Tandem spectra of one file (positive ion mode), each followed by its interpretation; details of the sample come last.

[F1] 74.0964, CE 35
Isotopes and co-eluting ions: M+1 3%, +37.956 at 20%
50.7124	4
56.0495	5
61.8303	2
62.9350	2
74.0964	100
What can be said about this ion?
Composition C4H12N+; not identified further. This scan alone may not settle the call. RT 12.1 min.

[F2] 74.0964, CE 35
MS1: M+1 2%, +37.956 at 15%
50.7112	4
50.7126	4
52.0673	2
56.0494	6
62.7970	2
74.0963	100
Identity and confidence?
Composition C4H12N+; not identified further. This scan alone may not settle the call. RT 12.2 min.

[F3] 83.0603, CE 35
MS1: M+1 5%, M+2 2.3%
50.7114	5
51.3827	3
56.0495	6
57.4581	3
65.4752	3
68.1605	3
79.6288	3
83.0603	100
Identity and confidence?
Composition C4H7N2+; not identified further. This scan alone may not settle the call. RT 12.3 min.

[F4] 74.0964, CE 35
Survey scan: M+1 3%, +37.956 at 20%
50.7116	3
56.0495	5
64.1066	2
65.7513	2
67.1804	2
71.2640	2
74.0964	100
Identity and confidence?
Composition C4H12N+; not identified further. This scan alone may not settle the call. RT 12.3 min.

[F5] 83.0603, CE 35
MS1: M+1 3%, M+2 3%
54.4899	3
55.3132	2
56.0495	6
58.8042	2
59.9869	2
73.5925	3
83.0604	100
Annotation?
Composition C4H7N2+; not identified further. This scan alone may not settle the call. RT 12.3 min.

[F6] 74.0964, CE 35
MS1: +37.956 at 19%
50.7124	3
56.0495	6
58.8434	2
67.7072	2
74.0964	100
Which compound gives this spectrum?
Composition C4H12N+; not identified further. This scan alone may not settle the call. RT 12.3 min.

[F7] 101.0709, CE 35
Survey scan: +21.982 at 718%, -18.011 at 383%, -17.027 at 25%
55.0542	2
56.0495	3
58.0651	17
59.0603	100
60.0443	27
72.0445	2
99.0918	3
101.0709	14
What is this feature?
Ion C4H9N2O+, likely [M+H]+ of C4H8N2O; structure open. Likely class: Carboxylic acids and derivatives. RT 12.5 min.
Annotated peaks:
101.0709: precursor
60.0443: C2H6NO+
59.0603: C2H7N2+
58.0651: C3H8N+
Possible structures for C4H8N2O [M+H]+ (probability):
N-(1-aminoethylidene)acetamide, CC(=O)N=C(C)N (0.12)
N-(methyliminomethyl)acetamide, CN=CNC(C)=O (0.05)
other (0.83)

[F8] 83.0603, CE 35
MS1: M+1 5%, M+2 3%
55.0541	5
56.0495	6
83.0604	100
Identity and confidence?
Ion C4H7N2+, likely [M+H]+ of C4H6N2; structure open. RT 12.5 min.
Annotated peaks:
83.0604: precursor
56.0495: C3H6N+
Possible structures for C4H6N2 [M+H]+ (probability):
Fomepizole, Cc1cn[nH]c1 (0.09)
4-methylimidazole, Cc1cnc[nH]1 (0.05)
N-methylpyrazole, Cn1cccn1 (0.04)
5-methyl-1H-pyrazole, Cc1ccn[nH]1 (0.03)
1-Methylimidazole, Cn1ccnc1 (0.03)
other (0.76)

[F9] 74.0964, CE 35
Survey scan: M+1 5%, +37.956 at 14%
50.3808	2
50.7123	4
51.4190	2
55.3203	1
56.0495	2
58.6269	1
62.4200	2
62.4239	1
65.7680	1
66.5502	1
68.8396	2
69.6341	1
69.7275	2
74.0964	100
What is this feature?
Best ion formula, uncertain: C4H12N+. This scan alone may not settle the call. RT 12.5 min.

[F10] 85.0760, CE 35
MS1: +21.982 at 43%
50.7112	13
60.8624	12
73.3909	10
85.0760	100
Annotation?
Composition C4H9N2+; not identified further. This scan alone may not settle the call. RT 12.5 min.

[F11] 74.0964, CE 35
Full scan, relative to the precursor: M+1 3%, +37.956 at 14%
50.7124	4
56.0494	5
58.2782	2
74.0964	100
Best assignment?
Best ion formula, uncertain: C4H12N+. This scan alone may not settle the call. RT 12.6 min.

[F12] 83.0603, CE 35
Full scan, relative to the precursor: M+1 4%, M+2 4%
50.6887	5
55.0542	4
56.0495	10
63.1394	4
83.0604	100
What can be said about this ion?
Composition C4H7N2+; not identified further. May be an in-source fragment. RT 12.7 min.

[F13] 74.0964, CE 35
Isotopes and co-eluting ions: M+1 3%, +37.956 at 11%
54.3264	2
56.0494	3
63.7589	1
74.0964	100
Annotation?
Best ion formula, uncertain: C4H12N+. This scan alone may not settle the call. RT 12.7 min.

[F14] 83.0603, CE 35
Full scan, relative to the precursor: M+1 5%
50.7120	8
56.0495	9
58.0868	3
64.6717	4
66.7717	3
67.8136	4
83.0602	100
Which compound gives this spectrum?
Composition C4H7N2+; not identified further. This scan alone may not settle the call. RT 12.7 min.

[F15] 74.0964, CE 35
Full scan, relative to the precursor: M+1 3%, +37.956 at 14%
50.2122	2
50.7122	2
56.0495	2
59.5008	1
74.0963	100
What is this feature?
Best ion formula, uncertain: C4H12N+. This scan alone may not settle the call. RT 12.7 min.

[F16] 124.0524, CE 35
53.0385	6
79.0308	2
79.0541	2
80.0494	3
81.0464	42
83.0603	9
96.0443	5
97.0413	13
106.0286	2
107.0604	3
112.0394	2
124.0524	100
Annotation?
Losses from the precursor: HCN to 97.0413, HNCO to 81.0464. Small ions: 96.0443 C5H6NO+, 80.0494 C5H6N+, 79.0541 C6H7+, 53.0385 C4H5+. The spectrum may be mixed. RT 12.8 min.

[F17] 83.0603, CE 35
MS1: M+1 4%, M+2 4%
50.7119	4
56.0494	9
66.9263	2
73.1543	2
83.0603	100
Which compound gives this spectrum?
Ion C4H7N2+, likely [M+H]+ of C4H6N2; structure open. This scan alone may not settle the call. RT 12.9 min.
Annotated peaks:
83.0603: precursor
56.0494: C3H6N+
Possible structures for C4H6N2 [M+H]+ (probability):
Fomepizole, Cc1cn[nH]c1 (0.29)
1-Methylimidazole, Cn1ccnc1 (0.04)
2-Methylimidazole, Cc1ncc[nH]1 (0.03)
other (0.64)

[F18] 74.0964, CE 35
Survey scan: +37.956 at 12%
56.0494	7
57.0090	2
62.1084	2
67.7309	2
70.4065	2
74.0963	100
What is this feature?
Best ion formula, uncertain: C4H12N+. This scan alone may not settle the call. RT 12.9 min.

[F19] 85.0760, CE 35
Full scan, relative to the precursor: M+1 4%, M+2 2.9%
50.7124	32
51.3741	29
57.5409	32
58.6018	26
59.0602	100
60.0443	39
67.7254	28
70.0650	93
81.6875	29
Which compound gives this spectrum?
Composition C4H9N2+; not identified further. May be an in-source fragment. RT 12.9 min.

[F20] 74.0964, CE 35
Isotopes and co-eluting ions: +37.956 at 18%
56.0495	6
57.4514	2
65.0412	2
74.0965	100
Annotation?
Best ion formula, uncertain: C4H12N+. This scan alone may not settle the call. RT 13.0 min.

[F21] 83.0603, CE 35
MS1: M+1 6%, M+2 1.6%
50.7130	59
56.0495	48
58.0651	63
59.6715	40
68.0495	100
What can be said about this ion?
Composition C4H7N2+; not identified further. May be an in-source fragment. Some main peaks are unassigned, so the spectrum may be mixed. RT 13.0 min.

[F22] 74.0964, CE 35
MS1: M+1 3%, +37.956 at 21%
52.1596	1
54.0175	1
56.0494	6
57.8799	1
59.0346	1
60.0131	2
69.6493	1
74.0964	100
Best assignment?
Composition C4H12N+; not identified further. May be an in-source fragment. RT 13.1 min.

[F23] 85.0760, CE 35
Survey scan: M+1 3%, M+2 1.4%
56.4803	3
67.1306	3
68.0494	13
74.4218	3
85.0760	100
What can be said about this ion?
Composition C4H9N2+; not identified further. This scan alone may not settle the call. RT 13.1 min.
Annotated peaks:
85.0760: precursor
68.0494: C4H6N+
Possible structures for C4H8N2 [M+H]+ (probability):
4-aminobutanenitrile, N#CCCCN (0.20)
3,4-dihydro-2H-pyrrol-5-amine, NC1=NCCC1 (0.04)
other (0.76)

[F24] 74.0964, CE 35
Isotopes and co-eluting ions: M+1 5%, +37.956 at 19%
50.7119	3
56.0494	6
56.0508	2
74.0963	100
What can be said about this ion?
Best ion formula, uncertain: C4H12N+. This scan alone may not settle the call. RT 13.1 min.

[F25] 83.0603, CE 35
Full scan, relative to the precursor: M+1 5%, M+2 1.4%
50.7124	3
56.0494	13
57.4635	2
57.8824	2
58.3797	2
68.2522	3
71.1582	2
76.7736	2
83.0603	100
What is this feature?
Composition C4H7N2+; not identified further. This scan alone may not settle the call. RT 13.2 min.

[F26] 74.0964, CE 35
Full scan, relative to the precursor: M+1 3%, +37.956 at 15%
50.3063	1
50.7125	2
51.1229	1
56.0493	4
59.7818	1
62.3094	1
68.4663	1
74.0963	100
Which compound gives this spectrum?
Best ion formula, uncertain: C4H12N+. This scan alone may not settle the call. RT 13.2 min.

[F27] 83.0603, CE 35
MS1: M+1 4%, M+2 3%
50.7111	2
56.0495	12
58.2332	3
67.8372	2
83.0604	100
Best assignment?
Ion C4H7N2+, likely [M+H]+ of C4H6N2; structure open. Likely class: Azoles. This scan alone may not settle the call. RT 13.2 min.
Annotated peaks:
83.0604: precursor
56.0495: C3H6N+
Possible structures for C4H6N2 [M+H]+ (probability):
Fomepizole, Cc1cn[nH]c1 (0.47)
4-methylimidazole, Cc1cnc[nH]1 (0.05)
N-methylpyrazole, Cn1cccn1 (0.03)
other (0.45)

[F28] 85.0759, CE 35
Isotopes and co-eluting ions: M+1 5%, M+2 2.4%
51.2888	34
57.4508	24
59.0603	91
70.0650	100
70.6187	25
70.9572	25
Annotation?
Composition C4H9N2+; not identified further. RT 13.3 min.

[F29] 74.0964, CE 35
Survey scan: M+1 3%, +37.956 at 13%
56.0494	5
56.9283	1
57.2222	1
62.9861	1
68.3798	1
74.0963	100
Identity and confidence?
Composition C4H12N+; not identified further. May be an in-source fragment. RT 13.3 min.

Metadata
Source: Homo sapiens
Mass spectrometer: Thermo Orbitrap Fusion Lumos Tribrid
Study design: Pre-infusion CD19 CAR-T cell products from leukemia patients were profiled by untargeted metabolomics. The design compares products from patients with long-term versus short-term clinical response.
Sample: material: pre-infusion CD19 CAR-T cells; method: HILIC positive mode; clinical group: leukemia; sample source: CAR-T cells; outcome: Long term responders
Study: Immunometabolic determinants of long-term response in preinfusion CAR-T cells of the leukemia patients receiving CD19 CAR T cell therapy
